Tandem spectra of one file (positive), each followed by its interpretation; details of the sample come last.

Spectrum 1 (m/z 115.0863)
115.0865:100% (C5H11N2O+ precursor); 58.0654:21% (C3H8N+); 87.0916:13% (C4H11N2+); 56.0498:2% (C3H6N+)
Assignment: [M+H]+ of C5H10N2O; best candidate, uncertain: 1,3-Dimethyl-2-imidazolidinone, CN1CCN(C)C1=O. It comes off at 203 s.
Chance of each structure for C5H10N2O [M+H]+: 1,3-Dimethyl-2-imidazolidinone, CN1CCN(C)C1=O, p=0.68; 1-methylpiperazin-2-one, CN1CCNCC1=O, p=0.07; not listed, p=0.25

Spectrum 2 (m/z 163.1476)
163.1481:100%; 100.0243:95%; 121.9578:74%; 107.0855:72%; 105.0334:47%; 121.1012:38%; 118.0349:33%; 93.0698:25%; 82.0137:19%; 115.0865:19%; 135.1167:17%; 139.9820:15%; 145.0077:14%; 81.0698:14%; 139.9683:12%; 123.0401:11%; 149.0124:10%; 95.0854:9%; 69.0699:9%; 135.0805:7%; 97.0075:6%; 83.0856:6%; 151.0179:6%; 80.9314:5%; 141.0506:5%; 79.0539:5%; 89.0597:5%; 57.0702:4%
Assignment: The ion is C12H19+. This scan alone may not settle the call. Much of the strong signal is not assigned to this ion. It comes off at 213 s.

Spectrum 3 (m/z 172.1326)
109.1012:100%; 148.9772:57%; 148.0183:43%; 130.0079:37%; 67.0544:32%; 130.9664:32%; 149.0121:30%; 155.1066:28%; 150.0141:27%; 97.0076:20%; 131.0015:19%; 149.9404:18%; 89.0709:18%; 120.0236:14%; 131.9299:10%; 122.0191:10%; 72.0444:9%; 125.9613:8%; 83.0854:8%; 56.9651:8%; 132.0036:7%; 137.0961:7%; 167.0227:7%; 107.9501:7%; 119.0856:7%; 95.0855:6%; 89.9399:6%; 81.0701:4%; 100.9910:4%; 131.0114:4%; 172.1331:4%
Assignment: Likely formula C9H14O2 ([M+NH4]+, ion C9H18NO2+). Much of the strong signal is not assigned to this ion. It comes off at 213 s.

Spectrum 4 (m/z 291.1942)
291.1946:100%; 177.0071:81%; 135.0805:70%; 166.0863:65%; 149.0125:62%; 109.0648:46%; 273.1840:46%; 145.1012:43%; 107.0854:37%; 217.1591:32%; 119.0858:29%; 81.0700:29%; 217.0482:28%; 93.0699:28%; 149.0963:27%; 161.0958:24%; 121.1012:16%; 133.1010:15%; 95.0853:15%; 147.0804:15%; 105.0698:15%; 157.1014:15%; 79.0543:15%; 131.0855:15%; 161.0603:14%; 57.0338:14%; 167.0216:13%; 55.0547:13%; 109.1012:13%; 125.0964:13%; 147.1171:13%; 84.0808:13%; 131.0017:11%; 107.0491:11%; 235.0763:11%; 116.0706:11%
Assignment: Neutral losses: H2O to 273.1840. Fragments with one fitting formula: 157.1014 C12H13+, 149.0963 C10H13O+, 147.1171 C11H15+, 145.1012 C11H13+, 135.0805 C9H11O+, 133.1010 C10H13+, 131.0855 C10H11+, 125.0964 C8H13O+, 121.1012 C9H13+, 119.0858 C9H11+, 109.1012 C8H13+, 109.0648 C7H9O+, 107.0854 C8H11+, 107.0491 C7H7O+, 105.0698 C8H9+, 95.0853 C7H11+, 93.0699 C7H9+, 84.0808 C5H10N+, 81.0700 C6H9+, 79.0543 C6H7+, 57.0338 C3H5O+, 55.0547 C4H7+. Commonly read as 84.0808 (lysine or pipecolate immonium), though other structures fit. No formula scored well. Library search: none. It comes off at 212 s.

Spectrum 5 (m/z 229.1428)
155.1066:100% (C9H15O2+); 164.9845:36%; 209.0600:28%; 199.0080:13%; 188.0005:11%; 113.9635:8%; 154.9816:7%; 155.0297:5%; 211.0083:4%; 229.1410:4% (C12H21O4+ precursor)
Assignment: Tentative composition C12H21O4+. Another ion of the same compound would help confirm this. It comes off at 209 s.

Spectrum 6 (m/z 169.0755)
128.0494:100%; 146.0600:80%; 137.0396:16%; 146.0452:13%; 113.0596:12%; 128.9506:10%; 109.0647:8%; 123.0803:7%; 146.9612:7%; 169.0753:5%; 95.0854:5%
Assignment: Reads as calcium adduct ion (CaC5H13N4+). It comes off at 200 s.

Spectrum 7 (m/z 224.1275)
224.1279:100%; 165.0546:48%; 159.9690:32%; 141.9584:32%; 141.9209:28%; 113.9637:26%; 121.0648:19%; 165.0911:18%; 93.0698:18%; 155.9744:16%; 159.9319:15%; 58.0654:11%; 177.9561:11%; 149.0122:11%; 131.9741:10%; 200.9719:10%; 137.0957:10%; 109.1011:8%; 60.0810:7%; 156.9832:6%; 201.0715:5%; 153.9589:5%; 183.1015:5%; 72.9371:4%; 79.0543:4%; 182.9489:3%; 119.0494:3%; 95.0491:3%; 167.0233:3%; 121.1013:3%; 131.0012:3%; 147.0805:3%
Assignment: The ion is C12H18NO3+. This scan alone may not settle the call. It comes off at 204 s.

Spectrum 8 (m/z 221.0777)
221.0783:100% (C10H14NaO4+ precursor); 161.1324:34%; 119.0856:18% (C9H11+); 159.1168:17%; 121.1012:11%; 175.1480:9%; 203.1430:8%; 105.0699:7% (C8H9+); 133.1013:6%; 93.0698:6% (C7H9+); 115.0752:6% (C6H11O2+); 139.9239:6%; 107.0856:6% (C8H11+); 73.0648:5% (C4H9O+); 185.1320:5%; 69.0700:4% (C5H9+); 95.0854:4% (C7H11+); 81.0699:4% (C6H9+); 157.9338:3%; 179.1070:3%; 147.1162:3%; 71.0492:3% (C4H7O+); 97.0648:2% (C6H9O+); 179.9812:2%; 161.0964:2%; 175.1117:2%; 157.1013:2%; 79.0542:2% (C6H7+); 123.0803:2% (C8H11O+); 175.0277:2%; 165.0910:2%; 109.0648:2% (C7H9O+); 145.1015:2%; 107.9599:2%; 113.0595:2% (C6H9O2+)
Assignment: Likely formula C10H14O4 ([M+Na]+, ion C10H14NaO4+). It comes off at 215 s.
Chance of each structure for C10H14O4 [M+Na]+: Guaifenesin, COc1ccccc1OCC(O)CO, p=0.11; Decarestrictine A, CC1CC2OC2C=CC(O)CC(=O)O1, p=0.07; Stagonolide d, CC1OC(=O)CCC(O)C=CC2OC12, p=0.05; 1-(4-hydroxy-3-methoxyphenyl)propane-1,2-diol, COc1cc(C(O)C(C)O)ccc1O, p=0.03; not listed, p=0.74

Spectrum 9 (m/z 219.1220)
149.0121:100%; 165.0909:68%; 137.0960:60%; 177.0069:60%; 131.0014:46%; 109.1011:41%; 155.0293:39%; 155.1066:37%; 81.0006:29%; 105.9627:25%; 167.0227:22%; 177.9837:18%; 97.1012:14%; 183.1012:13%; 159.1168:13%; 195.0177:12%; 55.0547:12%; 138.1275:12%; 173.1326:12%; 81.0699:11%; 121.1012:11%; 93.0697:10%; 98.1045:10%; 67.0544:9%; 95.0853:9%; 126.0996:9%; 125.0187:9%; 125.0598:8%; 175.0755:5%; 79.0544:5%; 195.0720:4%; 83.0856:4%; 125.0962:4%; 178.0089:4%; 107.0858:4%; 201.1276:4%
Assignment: Tentative composition C10H19O5+. Much of the strong signal is not assigned to this ion. It comes off at 204 s.

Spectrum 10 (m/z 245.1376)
163.1480:100%; 121.1011:83% (C9H13+); 163.1118:57% (C11H15O+); 209.1534:52%; 245.1370:51% (C12H21O5+ precursor); 139.1117:44% (C9H15O+); 135.1167:35% (C10H15+); 227.1266:31%; 107.0853:26% (C8H11+); 185.1170:23% (C10H17O3+); 181.1223:21% (C11H17O2+); 139.0750:20% (C8H11O2+); 81.0698:18% (C6H9+); 153.0909:17% (C9H13O2+); 95.0855:17% (C7H11+); 145.1011:17% (C11H13+); 125.0599:16% (C7H9O2+); 83.0854:16% (C6H11+); 93.0699:15% (C7H9+); 191.1429:14%; 111.1168:14% (C8H15+); 69.0700:11% (C5H9+); 79.0541:10% (C6H7+); 55.0545:10% (C4H7+); 119.0855:6% (C9H11+); 134.0683:6%; 109.1013:6% (C8H13+); 170.1175:5%; 150.0629:5%; 167.0228:5%; 123.0440:5% (C7H7O2+); 111.0437:5% (C6H7O2+); 67.0543:5% (C5H7+); 149.0126:5%; 107.0490:5% (C7H7O+); 99.0804:4% (C6H11O+)
Assignment: Likely formula C12H20O5 ([M+H]+, ion C12H21O5+). It comes off at 209 s.

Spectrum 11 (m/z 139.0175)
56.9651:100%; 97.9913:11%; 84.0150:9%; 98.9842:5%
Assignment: Reads as calcium adduct ion (CaC4H7N2O+). It comes off at 211 s.

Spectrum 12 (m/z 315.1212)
107.0491:100% (C7H7O+); 149.0597:78% (C9H9O2+); 279.1013:40% (C18H15O3+); 297.1113:35% (C18H17O4+); 123.0440:27% (C7H7O2+); 142.1225:19%; 177.0548:10% (C10H9O3+); 203.0701:8% (C12H11O3+); 161.0592:8% (C10H9O2+); 254.1735:7%; 133.0646:7% (C9H9O+); 70.0652:7%; 257.9417:6%; 137.0242:6% (C7H5O3+); 179.1249:5%; 137.0597:5% (C8H9O2+); 140.0700:5%
Assignment: Likely formula C18H18O5 ([M+H]+, ion C18H19O5+). Class: Furanoid lignans. It comes off at 211 s.
Chance of each structure for C18H18O5 [M+H]+: 4-Hydroxyenterolactone, O=C1OCC(Cc2cccc(O)c2)C1Cc1ccc(O)c(O)c1, p=0.23; 4'-Hydroxyenterolactone, O=C1OCC(Cc2ccc(O)c(O)c2)C1Cc1cccc(O)c1, p=0.20; 5-Hydroxyenterolactone, O=C1OCC(Cc2cccc(O)c2)C1Cc1cc(O)cc(O)c1, p=0.06; 2'-Hydroxyenterolactone, O=C1OCC(Cc2cccc(O)c2O)C1Cc1cccc(O)c1, p=0.05; not listed, p=0.46

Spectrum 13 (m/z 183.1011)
109.1012:100% (C8H13+); 113.9636:59%; 137.0961:56% (C9H13O+); 165.0909:47% (C10H13O2+); 183.1015:40% (C10H15O3+ precursor); 125.0597:28% (C7H9O2+); 81.0698:21% (C6H9+); 141.9585:19%; 131.9741:19%; 159.9693:18%; 67.0544:16% (C5H7+); 147.0804:15% (C10H11O+); 141.9209:14%; 72.9371:11%; 95.0854:11% (C7H11+); 121.1011:9% (C9H13+); 118.9673:9%; 111.0439:9% (C6H7O2+); 119.0855:8% (C9H11+); 123.0802:8% (C8H11O+); 155.1064:7% (C9H15O2+); 95.0491:7% (C6H7O+); 159.9320:6%; 113.0595:6% (C6H9O2+); 143.0703:6% (C7H11O3+); 99.0439:6% (C5H7O2+); 93.0698:5% (C7H9+); 141.9834:5%; 123.0440:4% (C7H7O2+); 105.0334:4% (C7H5O+)
Assignment: Likely formula C10H14O3 ([M+H]+, ion C10H15O3+). It comes off at 205 s.

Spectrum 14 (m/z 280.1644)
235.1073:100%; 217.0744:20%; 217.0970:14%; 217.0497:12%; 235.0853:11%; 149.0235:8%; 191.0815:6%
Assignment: Neutral losses: C2H7N to 235.1073. Formula candidates: C14H22N3O3+ (48% of fragment height). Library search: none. It comes off at 213 s.

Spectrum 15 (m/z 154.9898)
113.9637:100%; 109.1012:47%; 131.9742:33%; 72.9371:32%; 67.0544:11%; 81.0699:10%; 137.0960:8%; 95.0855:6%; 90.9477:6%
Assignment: Reads as iron adduct ion (FeC4H7N2O+). It comes off at 203 s.

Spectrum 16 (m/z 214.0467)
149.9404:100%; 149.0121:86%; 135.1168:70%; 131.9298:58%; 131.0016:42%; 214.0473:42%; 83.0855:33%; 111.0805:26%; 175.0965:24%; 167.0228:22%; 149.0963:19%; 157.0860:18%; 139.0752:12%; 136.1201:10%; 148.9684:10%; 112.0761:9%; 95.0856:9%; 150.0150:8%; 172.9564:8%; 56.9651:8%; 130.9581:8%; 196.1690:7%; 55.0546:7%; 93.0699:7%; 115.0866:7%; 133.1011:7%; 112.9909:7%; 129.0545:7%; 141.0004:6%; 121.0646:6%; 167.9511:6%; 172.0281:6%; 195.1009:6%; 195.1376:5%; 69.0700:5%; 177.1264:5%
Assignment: The ion is C10H9NNaO3+. Another ion of the same compound would help confirm this. Much of the strong signal is not assigned to this ion. It comes off at 200 s.

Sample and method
Organism: Elephas maximus
Mass spectrometer: Q Exactive
Preparation in this study: Feces (10% w/v in anaerobic PBS-glycerol) extracted overnight in 50% methanol; foods given in vitro pepsin/pancreatin digestion. Acquity UPLC I-Class coupled to Q Exactive Orbitrap, DDA.
Sample: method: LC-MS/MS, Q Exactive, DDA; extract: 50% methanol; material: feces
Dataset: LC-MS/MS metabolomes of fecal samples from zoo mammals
Keywords: Feces
MassIVE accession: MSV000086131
